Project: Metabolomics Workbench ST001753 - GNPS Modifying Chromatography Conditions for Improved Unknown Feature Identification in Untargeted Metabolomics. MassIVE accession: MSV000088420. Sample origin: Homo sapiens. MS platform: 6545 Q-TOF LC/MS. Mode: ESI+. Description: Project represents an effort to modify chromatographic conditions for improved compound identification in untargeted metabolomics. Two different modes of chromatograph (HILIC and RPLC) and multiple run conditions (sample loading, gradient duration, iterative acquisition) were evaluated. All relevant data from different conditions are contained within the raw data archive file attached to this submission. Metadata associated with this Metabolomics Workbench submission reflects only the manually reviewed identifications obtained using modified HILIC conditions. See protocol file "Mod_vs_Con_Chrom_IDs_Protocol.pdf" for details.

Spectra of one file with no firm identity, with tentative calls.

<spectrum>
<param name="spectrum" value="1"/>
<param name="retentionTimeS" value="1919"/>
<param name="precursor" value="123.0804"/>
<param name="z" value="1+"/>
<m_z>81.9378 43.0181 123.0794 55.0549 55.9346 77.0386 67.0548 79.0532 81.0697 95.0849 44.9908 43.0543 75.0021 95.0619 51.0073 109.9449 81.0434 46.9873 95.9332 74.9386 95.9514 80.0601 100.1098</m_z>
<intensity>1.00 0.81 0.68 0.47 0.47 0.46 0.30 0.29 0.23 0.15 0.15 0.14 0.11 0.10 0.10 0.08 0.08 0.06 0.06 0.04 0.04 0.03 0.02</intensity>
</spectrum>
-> Ion C8H11O+, likely [M+H]+ of C8H10O; structure open.
Peaks:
43.0181 C2H3O+
43.0543 C3H7+
55.0549 C4H7+
67.0548 C5H7+
77.0386 C6H5+
79.0532 C6H7+
81.0697 C6H9+
95.0849 C7H11+
123.0794 C8H11O+ (precursor)

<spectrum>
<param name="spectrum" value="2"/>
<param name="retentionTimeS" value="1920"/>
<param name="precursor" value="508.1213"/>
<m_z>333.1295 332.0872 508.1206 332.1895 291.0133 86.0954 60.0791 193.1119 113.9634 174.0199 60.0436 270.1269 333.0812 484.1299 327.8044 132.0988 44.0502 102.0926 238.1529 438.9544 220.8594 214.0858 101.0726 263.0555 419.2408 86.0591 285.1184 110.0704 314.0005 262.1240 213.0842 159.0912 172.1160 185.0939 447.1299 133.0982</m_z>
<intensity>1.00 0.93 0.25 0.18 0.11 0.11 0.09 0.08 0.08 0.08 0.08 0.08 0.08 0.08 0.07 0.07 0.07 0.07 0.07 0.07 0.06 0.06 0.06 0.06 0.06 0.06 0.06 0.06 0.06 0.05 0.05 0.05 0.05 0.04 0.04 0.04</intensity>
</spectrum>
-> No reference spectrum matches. No confident formula. Precursor loses C6H8O6 to 332.0872. Small ions: 86.0954 C5H12N+, 86.0591 C4H8NO+, 60.0436 C2H6NO+, 44.0502 C2H6N+.

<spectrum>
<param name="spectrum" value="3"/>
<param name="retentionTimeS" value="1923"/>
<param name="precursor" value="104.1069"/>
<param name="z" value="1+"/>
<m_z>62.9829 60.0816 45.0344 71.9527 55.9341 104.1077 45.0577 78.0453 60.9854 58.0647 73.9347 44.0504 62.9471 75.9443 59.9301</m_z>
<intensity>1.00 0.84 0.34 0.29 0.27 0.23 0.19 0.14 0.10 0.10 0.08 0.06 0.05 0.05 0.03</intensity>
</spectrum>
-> Composition C5H14NO+; not identified further. Much of the strong signal is not assigned to this ion.

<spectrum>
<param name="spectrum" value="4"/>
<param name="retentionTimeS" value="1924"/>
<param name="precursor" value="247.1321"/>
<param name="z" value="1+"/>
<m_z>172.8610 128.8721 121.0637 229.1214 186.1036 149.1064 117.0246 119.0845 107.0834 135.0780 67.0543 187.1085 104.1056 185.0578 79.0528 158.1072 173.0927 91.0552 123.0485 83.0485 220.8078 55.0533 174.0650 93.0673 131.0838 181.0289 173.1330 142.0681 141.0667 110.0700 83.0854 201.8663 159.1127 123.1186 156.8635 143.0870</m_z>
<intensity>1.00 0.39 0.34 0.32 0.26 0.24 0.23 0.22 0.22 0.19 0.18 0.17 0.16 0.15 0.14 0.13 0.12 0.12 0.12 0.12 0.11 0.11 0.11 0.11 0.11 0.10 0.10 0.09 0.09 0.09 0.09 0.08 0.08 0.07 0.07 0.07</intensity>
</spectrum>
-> Ion C15H19O3+, likely [M+H]+ of C15H18O3; structure open. Much of the strong signal is not assigned to this ion.

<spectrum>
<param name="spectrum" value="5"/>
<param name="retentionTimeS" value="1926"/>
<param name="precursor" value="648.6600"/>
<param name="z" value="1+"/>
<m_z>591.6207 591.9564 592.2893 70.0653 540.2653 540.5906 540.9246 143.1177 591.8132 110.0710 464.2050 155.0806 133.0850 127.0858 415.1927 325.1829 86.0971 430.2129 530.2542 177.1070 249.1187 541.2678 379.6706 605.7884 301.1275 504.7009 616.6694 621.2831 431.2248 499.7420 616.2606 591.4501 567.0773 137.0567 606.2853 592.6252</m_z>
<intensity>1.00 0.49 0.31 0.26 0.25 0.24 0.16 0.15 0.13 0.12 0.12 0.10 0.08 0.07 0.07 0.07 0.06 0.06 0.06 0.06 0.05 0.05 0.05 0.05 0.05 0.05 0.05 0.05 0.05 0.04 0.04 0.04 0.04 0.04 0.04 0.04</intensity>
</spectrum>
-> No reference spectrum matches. No confident formula. Small ions: 86.0971 C5H12N+, 70.0653 C4H8N+.

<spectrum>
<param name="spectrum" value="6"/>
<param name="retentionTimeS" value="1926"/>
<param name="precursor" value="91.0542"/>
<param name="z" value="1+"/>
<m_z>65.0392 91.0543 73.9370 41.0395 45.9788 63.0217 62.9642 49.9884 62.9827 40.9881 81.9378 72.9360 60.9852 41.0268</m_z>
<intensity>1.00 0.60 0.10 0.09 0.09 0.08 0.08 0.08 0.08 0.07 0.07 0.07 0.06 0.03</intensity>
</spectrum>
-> Tentative composition C7H7+. May be an in-source fragment.
Peaks:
41.0395 C3H5+
63.0217 C5H3+
65.0392 C5H5+
91.0543 C7H7+ (precursor)

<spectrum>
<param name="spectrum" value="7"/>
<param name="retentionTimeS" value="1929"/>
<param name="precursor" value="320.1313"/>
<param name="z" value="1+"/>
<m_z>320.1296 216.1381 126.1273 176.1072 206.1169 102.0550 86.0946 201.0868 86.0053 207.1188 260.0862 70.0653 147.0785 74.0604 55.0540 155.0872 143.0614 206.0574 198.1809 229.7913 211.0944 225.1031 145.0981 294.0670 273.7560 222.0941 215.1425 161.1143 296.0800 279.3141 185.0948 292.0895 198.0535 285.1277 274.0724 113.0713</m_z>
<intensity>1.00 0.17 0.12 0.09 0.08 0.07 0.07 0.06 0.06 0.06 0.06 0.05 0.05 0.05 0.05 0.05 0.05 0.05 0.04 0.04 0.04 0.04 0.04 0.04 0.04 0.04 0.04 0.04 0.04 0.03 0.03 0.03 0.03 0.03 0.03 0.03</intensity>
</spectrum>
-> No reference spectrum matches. No confident formula. Small ions: 126.1273 C8H16N+, 113.0713 C5H9N2O+, 102.0550 C4H8NO2+, 74.0604 C3H8NO+, 70.0653 C4H8N+, 55.0540 C4H7+.

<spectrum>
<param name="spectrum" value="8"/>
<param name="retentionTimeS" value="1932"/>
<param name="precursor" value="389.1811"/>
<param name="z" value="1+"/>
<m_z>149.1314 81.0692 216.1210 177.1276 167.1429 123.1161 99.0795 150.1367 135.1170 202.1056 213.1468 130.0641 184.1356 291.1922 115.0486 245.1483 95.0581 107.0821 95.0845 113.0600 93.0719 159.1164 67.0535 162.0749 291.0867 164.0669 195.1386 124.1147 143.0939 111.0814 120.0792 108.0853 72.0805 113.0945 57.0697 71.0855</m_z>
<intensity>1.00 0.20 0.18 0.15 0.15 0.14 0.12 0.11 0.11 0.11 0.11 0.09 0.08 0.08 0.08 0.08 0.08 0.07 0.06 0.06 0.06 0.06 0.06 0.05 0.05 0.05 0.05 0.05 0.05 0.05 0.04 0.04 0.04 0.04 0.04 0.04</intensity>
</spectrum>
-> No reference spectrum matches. No confident formula. Small ions: 159.1164 C12H15+, 135.1170 C10H15+.

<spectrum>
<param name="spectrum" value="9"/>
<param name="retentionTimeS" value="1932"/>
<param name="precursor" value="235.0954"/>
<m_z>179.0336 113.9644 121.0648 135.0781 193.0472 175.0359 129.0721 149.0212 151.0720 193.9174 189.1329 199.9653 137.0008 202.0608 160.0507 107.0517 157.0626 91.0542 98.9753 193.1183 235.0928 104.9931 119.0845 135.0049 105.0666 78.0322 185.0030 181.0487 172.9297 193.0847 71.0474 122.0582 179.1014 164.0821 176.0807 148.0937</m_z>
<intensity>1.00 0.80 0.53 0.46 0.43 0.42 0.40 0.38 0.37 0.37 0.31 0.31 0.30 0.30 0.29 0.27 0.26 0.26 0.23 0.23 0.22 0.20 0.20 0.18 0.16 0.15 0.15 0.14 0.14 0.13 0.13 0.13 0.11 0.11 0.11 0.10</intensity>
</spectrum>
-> Tentative composition C13H15O4+. Much of the strong signal is not assigned to this ion.

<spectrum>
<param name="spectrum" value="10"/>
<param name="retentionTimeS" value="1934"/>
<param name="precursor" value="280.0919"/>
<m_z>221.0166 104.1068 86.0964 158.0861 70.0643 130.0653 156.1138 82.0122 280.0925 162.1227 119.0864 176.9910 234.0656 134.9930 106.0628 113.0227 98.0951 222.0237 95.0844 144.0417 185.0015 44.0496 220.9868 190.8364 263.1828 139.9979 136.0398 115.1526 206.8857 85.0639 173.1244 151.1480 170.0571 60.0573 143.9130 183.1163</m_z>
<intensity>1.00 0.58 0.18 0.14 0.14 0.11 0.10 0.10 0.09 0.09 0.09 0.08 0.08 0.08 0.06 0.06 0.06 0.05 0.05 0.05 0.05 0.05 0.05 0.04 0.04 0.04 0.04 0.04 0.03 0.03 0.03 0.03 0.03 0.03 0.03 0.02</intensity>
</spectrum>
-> Likely Glycero-3-phosphocholine, C[N+](C)(C)CCOP(=O)([O-])OCC(O)CO (C8H20NO6P, [M+Na]+).
Peaks:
44.0496 C2H6N+
70.0643 C4H8N+
86.0964 C5H12N+
95.0844 C7H11+
98.0951 C6H12N+
104.1068 C5H14NO+ choline
113.0227 C5H5O3+
176.9910 C3H7NaO5P+
221.0166 C5H11NaO6P+ (*CCOP(=O)([O-])OCC(O)CO)
280.0925 C8H20NNaO6P+ (precursor)
Possible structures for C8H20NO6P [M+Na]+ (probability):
Glycero-3-phosphocholine, C[N+](C)(C)CCOP(=O)([O-])OCC(O)CO 0.79
beta-glycerylphosphocholine, C[N+](C)(C)CCOP(=O)([O-])OC(CO)CO 0.12
not listed 0.09

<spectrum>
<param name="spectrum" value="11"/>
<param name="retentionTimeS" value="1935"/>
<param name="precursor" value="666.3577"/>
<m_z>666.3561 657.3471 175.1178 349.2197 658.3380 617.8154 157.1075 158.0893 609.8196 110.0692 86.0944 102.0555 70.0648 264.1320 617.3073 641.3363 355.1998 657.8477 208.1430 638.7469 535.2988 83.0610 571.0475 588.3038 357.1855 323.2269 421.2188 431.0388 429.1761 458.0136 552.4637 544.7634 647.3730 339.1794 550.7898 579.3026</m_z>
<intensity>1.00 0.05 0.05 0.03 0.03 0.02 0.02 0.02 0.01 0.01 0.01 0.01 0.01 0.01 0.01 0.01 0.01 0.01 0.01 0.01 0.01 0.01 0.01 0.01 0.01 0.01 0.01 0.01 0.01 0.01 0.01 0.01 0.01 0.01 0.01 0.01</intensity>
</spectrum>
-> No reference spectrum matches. No confident formula. Small ions: 102.0555 C4H8NO2+, 83.0610 C4H7N2+, 70.0648 C4H8N+.

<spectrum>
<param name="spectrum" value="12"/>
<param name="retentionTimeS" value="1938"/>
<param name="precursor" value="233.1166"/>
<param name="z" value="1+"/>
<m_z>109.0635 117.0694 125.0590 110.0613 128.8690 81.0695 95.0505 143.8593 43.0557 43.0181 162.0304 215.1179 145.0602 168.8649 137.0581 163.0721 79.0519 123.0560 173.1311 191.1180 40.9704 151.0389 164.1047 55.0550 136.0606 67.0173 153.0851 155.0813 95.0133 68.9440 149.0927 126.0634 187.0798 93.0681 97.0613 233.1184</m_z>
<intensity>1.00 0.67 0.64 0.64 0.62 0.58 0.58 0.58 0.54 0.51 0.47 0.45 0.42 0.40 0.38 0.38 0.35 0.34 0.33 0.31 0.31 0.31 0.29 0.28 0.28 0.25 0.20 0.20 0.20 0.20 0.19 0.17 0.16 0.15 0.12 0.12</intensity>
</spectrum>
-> Composition C14H17O3+; not identified further. Much of the strong signal is not assigned to this ion.

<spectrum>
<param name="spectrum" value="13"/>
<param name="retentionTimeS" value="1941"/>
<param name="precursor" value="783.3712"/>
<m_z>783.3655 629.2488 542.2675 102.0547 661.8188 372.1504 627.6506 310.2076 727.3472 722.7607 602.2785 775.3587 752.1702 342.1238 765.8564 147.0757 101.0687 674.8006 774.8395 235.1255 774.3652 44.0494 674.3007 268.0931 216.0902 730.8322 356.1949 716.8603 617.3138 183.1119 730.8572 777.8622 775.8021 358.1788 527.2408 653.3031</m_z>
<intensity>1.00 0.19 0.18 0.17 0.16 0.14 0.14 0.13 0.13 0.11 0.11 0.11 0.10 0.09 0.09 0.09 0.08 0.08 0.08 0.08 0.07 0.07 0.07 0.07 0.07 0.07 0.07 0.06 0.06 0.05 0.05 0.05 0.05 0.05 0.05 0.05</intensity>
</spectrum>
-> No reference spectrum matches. No confident formula. Small ions: 147.0757 C5H11N2O3+, 102.0547 C4H8NO2+, 44.0494 C2H6N+.

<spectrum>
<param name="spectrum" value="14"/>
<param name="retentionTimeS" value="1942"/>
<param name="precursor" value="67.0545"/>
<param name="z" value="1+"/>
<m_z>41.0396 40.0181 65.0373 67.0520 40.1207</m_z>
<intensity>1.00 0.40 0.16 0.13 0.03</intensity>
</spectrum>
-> Tentative composition C5H7+.
Peaks:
41.0396 C3H5+

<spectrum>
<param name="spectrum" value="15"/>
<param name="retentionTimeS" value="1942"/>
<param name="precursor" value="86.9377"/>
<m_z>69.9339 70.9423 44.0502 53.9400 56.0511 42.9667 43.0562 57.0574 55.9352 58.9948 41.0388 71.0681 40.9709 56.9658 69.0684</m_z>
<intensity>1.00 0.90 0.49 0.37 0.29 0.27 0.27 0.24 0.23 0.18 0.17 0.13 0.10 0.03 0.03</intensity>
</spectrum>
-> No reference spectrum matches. No confident formula.

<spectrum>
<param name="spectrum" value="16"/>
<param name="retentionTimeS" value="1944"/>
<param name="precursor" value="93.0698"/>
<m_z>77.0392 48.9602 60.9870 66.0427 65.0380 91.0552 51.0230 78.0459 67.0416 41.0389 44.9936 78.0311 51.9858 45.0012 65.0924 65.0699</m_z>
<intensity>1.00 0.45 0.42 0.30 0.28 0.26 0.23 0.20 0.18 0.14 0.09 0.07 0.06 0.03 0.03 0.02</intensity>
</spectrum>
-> Tentative composition C7H9+. The call may need more than this one scan.
Peaks:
41.0389 C3H5+
51.0230 C4H3+
65.0380 C5H5+
77.0392 C6H5+
